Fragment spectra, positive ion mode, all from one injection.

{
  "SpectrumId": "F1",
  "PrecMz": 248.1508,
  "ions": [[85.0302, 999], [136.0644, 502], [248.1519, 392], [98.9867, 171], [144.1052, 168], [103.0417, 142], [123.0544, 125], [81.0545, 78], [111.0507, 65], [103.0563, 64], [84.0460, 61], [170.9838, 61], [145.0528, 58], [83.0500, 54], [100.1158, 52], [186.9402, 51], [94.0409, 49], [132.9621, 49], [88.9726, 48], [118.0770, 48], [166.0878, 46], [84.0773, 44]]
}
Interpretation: Tentatively the lipid CAR 4:0;O (C11H21NO5, [M+H]+). Elutes at 0.6 min.
Fragment ions: m/z 83.0500 C5H7O+; m/z 84.0460 C4H6NO+; m/z 85.0302 C4H5O2+; m/z 166.0878 C9H12NO2+ loss of C2H10O3; m/z 248.1519 C11H22NO5+ (precursor)

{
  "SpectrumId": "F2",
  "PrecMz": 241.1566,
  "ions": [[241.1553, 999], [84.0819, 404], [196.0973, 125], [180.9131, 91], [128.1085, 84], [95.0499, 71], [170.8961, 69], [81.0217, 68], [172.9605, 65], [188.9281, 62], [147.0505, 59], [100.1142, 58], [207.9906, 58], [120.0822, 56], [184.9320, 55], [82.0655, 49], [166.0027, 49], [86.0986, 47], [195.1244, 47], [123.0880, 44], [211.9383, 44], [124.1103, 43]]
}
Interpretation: Ion C12H21N2O3+, likely [M+H]+ of C12H20N2O3; structure open. This scan alone may not settle the call. Elutes at 0.6 min.
Fragment ions: m/z 82.0655 C5H8N+; m/z 84.0819 C5H10N+; m/z 95.0499 C6H7O+; m/z 120.0822 C8H10N+; m/z 124.1103 C8H14N+; m/z 128.1085 C7H14NO+; m/z 196.0973 C10H14NO3+ loss of C2H7N; m/z 241.1553 C12H21N2O3+ (precursor)

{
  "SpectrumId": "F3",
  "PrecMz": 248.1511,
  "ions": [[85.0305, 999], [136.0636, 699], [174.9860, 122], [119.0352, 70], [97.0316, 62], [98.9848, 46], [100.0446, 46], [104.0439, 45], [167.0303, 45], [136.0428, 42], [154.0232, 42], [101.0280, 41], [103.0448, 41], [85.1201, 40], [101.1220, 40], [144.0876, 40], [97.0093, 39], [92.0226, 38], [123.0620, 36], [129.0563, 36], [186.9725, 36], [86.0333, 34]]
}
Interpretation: The ion is C11H22NO5+. This scan alone may not settle the call. Much of the strong signal is not assigned to this ion. Elutes at 0.6 min.

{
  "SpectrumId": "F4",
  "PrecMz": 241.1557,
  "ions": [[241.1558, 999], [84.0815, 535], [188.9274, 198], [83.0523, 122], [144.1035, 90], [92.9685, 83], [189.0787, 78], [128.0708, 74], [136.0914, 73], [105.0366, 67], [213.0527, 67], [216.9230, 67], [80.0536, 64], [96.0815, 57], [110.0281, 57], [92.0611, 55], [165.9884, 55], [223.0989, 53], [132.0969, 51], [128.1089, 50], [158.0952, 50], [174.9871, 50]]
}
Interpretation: Ion formula probably C12H21N2O3+. Elutes at 0.6 min.

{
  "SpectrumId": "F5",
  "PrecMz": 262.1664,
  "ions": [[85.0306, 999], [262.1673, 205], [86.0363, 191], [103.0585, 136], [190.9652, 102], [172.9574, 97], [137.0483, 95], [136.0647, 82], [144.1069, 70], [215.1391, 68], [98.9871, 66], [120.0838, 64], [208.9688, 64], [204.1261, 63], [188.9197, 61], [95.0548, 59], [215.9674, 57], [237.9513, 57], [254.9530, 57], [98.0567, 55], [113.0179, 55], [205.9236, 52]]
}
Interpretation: Ion formula probably C12H24NO5+. This scan alone may not settle the call. Much of the strong signal is not assigned to this ion. Elutes at 0.7 min.

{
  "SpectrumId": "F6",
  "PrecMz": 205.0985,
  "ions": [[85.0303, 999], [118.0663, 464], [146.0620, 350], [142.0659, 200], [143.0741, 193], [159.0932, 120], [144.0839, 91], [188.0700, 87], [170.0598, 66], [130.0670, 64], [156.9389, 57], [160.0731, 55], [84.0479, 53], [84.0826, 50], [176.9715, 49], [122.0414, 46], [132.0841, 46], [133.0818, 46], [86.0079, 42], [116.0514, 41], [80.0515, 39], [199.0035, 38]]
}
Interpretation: [M+H]+ of C11H12N2O2; a weak lead is Tryptophan, NC(Cc1c[nH]c2ccccc12)C(=O)O or something close to it. Class: Indoles and derivatives. Elutes at 0.8 min.
Fragment ions: m/z 84.0826 C5H10N+; m/z 85.0303 C4H5O2+; m/z 116.0514 C8H6N+ loss of C3H7NO2; m/z 118.0663 C8H8N+ loss of C3H5NO2; m/z 130.0670 C9H8N+ loss of C2H5NO2; m/z 142.0659 C10H8N+ loss of CH5NO2; m/z 146.0620 C9H8NO+ loss of C2H5NO; m/z 159.0932 C10H11N2+ loss of CH2O2; m/z 170.0598 C11H8NO+ loss of H2O + NH3; m/z 188.0700 C11H10NO2+ loss of NH3
Chance of each structure for C11H12N2O2 [M+H]+: Tryptophan, NC(Cc1c[nH]c2ccccc12)C(=O)O (36%); not listed (64%)

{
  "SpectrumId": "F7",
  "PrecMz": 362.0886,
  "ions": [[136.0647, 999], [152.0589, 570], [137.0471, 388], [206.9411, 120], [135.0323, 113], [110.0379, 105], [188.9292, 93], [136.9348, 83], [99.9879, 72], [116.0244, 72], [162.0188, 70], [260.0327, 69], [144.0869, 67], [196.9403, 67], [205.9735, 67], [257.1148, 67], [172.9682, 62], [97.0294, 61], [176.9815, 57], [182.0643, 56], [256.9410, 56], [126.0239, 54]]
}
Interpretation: Ion formula probably C11H17N5O7P+. Elutes at 0.8 min.
Fragment ions: m/z 97.0294 C5H5O2+
Chance of each structure for C11H16N5O7P [M+H]+: COP(=O)(O)OCC1OC(n2cnc3c(N)ncnc32)C(O)C1O (25%); 2'-O-methyladenosine 5'-monophosphate, COC1C(O)C(COP(=O)(O)O)OC1n1cnc2c(N)ncnc21 (11%); Nc1ncnc2c1ncn2C1OC(COCP(=O)(O)O)C(O)C1O (5%); not listed (59%)

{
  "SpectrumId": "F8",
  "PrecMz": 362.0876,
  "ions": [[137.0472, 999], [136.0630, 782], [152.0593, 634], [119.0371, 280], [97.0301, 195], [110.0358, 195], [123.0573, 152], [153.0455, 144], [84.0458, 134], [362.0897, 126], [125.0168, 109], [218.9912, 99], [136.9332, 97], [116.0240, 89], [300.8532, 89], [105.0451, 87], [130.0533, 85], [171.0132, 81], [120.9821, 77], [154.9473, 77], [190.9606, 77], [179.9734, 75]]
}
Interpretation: Ion formula probably C11H17N5O7P+. Elutes at 0.8 min.
Fragment ions: m/z 84.0458 C4H6NO+; m/z 97.0301 C5H5O2+; m/z 171.0132 C4H3N4O4+; m/z 362.0897 C11H17N5O7P+ (precursor)
Chance of each structure for C11H16N5O7P [M+H]+: COP(=O)(O)OCC1OC(n2cnc3c(N)ncnc32)C(O)C1O (22%); COC1C(COP(=O)(O)O)OC(n2cnc3c(N)ncnc32)C1O (10%); 2'-O-methyladenosine 5'-monophosphate, COC1C(O)C(COP(=O)(O)O)OC1n1cnc2c(N)ncnc21 (8%); COCC1OC(n2cnc3c(N)ncnc32)C(O)C1OP(=O)(O)O (3%); not listed (57%)

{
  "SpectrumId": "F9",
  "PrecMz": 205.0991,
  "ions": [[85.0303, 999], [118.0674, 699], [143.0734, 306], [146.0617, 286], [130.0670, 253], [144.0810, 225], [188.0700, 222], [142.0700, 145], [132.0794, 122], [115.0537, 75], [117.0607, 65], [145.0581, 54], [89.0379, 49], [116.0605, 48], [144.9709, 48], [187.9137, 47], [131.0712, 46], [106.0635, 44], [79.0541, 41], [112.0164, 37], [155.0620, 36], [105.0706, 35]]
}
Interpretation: [M+H]+ of C11H12N2O2; a weak lead is Tryptophan, NC(Cc1c[nH]c2ccccc12)C(=O)O or something close to it. Class: Indoles and derivatives. Elutes at 0.8 min.
Fragment ions: m/z 79.0541 C6H7+; m/z 85.0303 C4H5O2+; m/z 89.0379 C7H5+; m/z 106.0635 C7H8N+ loss of C4H5NO2; m/z 115.0537 C9H7+ loss of C2H6N2O2; m/z 130.0670 C9H8N+ loss of C2H5NO2; m/z 132.0794 C9H10N+ loss of C2H3NO2; m/z 144.0810 C10H10N+ loss of CH3NO2; m/z 146.0617 C9H8NO+ loss of C2H5NO; m/z 188.0700 C11H10NO2+ loss of NH3
Chance of each structure for C11H12N2O2 [M+H]+: Tryptophan, NC(Cc1c[nH]c2ccccc12)C(=O)O (50%); not listed (50%)

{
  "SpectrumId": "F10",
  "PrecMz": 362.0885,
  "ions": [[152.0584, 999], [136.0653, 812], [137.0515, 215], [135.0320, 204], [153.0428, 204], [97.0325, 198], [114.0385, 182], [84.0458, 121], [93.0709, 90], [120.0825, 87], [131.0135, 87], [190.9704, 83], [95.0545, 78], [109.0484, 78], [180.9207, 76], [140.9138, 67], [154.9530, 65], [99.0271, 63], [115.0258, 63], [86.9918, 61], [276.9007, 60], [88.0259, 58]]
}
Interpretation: Ion C11H17N5O7P+, likely [M+H]+ of C11H16N5O7P; structure open. This scan alone may not settle the call. Elutes at 0.8 min.
Fragment ions: m/z 84.0458 C4H6NO+; m/z 93.0709 C7H9+; m/z 120.0825 C8H10N+
Chance of each structure for C11H16N5O7P [M+H]+: COP(=O)(O)OCC1OC(n2cnc3c(N)ncnc32)C(O)C1O (16%); 2'-O-methyladenosine 5'-monophosphate, COC1C(O)C(COP(=O)(O)O)OC1n1cnc2c(N)ncnc21 (8%); Nc1ncnc2c1ncn2C1OC(COCP(=O)(O)O)C(O)C1O (4%); not listed (72%)

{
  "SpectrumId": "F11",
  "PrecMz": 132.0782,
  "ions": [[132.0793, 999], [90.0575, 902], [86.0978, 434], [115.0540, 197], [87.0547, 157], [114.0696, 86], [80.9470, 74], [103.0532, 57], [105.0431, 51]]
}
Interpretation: Unknown. Elutes at 0.9 min.

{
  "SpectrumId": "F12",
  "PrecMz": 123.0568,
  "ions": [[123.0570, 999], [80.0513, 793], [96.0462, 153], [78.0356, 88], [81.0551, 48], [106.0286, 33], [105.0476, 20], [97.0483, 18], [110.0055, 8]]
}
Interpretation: Mass differences fit HCN to 96.0462, HNCO to 80.0513, CH3NO to 78.0356. Formula candidates: C6H7N2O+ (score 0.88, explains 75%). The first would be C6H6N2O as [M+H]+. Under C6H7N2O+: fragments: 106.0286 C6H4NO+, 96.0462 C5H6NO+, 80.0513 C5H6N+, 78.0356 C5H4N+. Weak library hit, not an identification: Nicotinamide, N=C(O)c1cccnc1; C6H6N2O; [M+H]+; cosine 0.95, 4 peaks. Elutes at 0.9 min.

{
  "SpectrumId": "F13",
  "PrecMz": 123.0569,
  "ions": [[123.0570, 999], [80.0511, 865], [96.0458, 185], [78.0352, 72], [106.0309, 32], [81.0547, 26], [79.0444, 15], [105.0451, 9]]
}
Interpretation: Likely Nicotinamide, NC(=O)c1cccnc1 (C6H6N2O, [M+H]+). Class: Pyridines and derivatives. This scan alone may not settle the call. Elutes at 0.9 min.
Fragment ions: m/z 78.0352 C5H4N+ loss of CH3NO; m/z 80.0511 C5H6N+ loss of HNCO; m/z 96.0458 C5H6NO+ loss of HCN; m/z 123.0570 C6H7N2O+ (precursor)
Chance of each structure for C6H6N2O [M+H]+: Nicotinamide, NC(=O)c1cccnc1 (80%); not listed (20%)

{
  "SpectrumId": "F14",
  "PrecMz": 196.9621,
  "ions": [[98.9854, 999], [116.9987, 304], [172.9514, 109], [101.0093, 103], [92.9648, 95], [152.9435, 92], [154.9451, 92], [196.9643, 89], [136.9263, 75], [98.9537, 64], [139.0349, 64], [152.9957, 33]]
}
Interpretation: Likely inorganic or metal-containing ion. Elutes at 0.9 min.

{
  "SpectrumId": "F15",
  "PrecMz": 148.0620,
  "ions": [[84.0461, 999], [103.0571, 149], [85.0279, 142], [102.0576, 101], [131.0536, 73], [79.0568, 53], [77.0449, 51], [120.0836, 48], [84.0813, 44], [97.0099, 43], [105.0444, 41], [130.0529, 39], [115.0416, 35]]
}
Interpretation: Likely glutamic acid, NC(CCC(=O)O)C(=O)O (C5H9NO4, [M+H]+). Class: Carboxylic acids and derivatives. This scan alone may not settle the call. Elutes at 0.9 min.
Fragment ions: m/z 84.0461 C4H6NO+ loss of CH2O2 + H2O; m/z 85.0279 C4H5O2+ loss of CH5NO2
Chance of each structure for C5H9NO4 [M+H]+: glutamic acid, NC(CCC(=O)O)C(=O)O (87%); not listed (13%)

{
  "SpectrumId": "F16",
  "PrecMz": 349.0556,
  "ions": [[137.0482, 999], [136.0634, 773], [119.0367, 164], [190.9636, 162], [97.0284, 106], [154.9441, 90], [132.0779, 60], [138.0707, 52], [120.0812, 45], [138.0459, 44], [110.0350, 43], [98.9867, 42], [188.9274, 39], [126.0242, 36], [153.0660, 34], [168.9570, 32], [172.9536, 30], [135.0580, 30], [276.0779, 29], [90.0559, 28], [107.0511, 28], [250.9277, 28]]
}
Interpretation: [M+H]+ of C10H13N4O8P; best candidate, uncertain: Inosine-5'-monophosphate, O=c1nc[nH]c2c1ncn2C1OC(COP(=O)(O)O)C(O)C1O. Class: Purine nucleotides. Elutes at 0.9 min.
Fragment ions: m/z 97.0284 C5H5O2+; m/z 120.0812 C8H10N+; m/z 132.0779 C4H10N3O2+
Chance of each structure for C10H13N4O8P [M+H]+: Inosine-5'-monophosphate, O=c1nc[nH]c2c1ncn2C1OC(COP(=O)(O)O)C(O)C1O (62%); not listed (38%)

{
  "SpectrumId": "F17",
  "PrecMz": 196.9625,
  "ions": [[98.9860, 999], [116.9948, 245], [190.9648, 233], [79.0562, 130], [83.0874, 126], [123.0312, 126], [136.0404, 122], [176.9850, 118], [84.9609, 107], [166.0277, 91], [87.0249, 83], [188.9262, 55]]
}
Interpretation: Likely inorganic or metal-containing ion. Elutes at 0.9 min.

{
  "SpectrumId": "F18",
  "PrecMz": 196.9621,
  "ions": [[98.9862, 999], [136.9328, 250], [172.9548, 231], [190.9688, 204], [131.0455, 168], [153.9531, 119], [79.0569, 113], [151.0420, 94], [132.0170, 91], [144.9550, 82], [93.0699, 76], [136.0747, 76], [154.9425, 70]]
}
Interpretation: Likely inorganic or metal-containing ion. Elutes at 1.0 min.

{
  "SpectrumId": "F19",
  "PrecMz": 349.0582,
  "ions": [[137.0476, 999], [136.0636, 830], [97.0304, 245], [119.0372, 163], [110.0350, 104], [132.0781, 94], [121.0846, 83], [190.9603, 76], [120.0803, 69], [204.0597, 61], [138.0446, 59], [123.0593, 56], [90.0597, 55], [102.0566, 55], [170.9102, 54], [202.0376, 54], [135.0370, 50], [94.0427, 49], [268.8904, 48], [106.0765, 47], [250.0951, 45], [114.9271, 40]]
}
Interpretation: [M+H]+ of C10H13N4O8P; best candidate, uncertain: Inosine-5'-monophosphate, O=c1nc[nH]c2c1ncn2C1OC(COP(=O)(O)O)C(O)C1O. Elutes at 1.0 min.
Fragment ions: m/z 97.0304 C5H5O2+; m/z 102.0566 C4H8NO2+; m/z 120.0803 C8H10N+; m/z 202.0376 C6H9N3O3P+; m/z 204.0597 C6H10N3O5+
Chance of each structure for C10H13N4O8P [M+H]+: Inosine-5'-monophosphate, O=c1nc[nH]c2c1ncn2C1OC(COP(=O)(O)O)C(O)C1O (56%); inosine 3'-monophosphate, O=P(O)(O)OC1C(CO)OC(n2cnc3c(O)ncnc32)C1O (5%); O=P(O)(O)OCC1OC(n2cnc3nc(O)ncc32)C(O)C1O (4%); not listed (35%)

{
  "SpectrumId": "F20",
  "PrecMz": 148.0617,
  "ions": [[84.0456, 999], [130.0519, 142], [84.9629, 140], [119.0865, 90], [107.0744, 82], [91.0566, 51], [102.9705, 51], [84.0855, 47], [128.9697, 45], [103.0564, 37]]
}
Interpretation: Ion C5H10NO4+, likely [M+H]+ of C5H9NO4; structure open. This scan alone may not settle the call. Elutes at 1.0 min.
Fragment ions: m/z 84.0456 C4H6NO+ loss of CH2O2 + H2O; m/z 130.0519 C5H8NO3+ loss of H2O
Chance of each structure for C5H9NO4 [M+H]+: glutamic acid, NC(CCC(=O)O)C(=O)O (30%); 4-Hydroxyglutamate semialdehyde, NC(CC(O)C=O)C(=O)O (7%); not listed (63%)

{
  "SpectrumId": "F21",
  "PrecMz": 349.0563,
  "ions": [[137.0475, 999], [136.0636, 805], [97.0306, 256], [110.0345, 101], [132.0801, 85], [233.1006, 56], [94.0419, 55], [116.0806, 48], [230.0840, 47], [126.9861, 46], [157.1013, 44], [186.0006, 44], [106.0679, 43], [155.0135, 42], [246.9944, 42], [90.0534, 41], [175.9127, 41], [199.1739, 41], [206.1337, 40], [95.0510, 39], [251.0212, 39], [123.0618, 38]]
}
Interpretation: [M+H]+ of C10H13N4O8P; probably Inosine-5'-monophosphate, O=c1nc[nH]c2c1ncn2C1OC(COP(=O)(O)O)C(O)C1O or a near isomer. Elutes at 1.0 min.
Fragment ions: m/z 110.0345 C4H4N3O+; m/z 116.0806 C4H10N3O+; m/z 132.0801 C9H10N+
Chance of each structure for C10H13N4O8P [M+H]+: Inosine-5'-monophosphate, O=c1nc[nH]c2c1ncn2C1OC(COP(=O)(O)O)C(O)C1O (48%); Inosine 2'-phosphate, O=c1nc[nH]c2c1ncn2C1OC(CO)C(O)C1OP(=O)(O)O (5%); O=P(O)(O)OCC1OC(n2cnc3nc(O)ncc32)C(O)C1O (4%); inosine 3'-monophosphate, O=P(O)(O)OC1C(CO)OC(n2cnc3c(O)ncnc32)C1O (4%); not listed (39%)

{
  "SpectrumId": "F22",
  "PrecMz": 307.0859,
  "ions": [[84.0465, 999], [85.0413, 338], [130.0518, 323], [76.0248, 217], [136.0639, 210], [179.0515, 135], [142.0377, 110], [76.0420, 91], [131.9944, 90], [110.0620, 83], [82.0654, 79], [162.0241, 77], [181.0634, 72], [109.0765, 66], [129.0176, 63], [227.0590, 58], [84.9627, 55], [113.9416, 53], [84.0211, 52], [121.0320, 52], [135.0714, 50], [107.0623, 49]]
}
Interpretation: Fragments with one fitting formula: 110.0620 C6H8NO+, 85.0413 C3H5N2O+. Elutes at 1.0 min.

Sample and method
Source: Mus musculus
Mass spectrometer: maXis
Sample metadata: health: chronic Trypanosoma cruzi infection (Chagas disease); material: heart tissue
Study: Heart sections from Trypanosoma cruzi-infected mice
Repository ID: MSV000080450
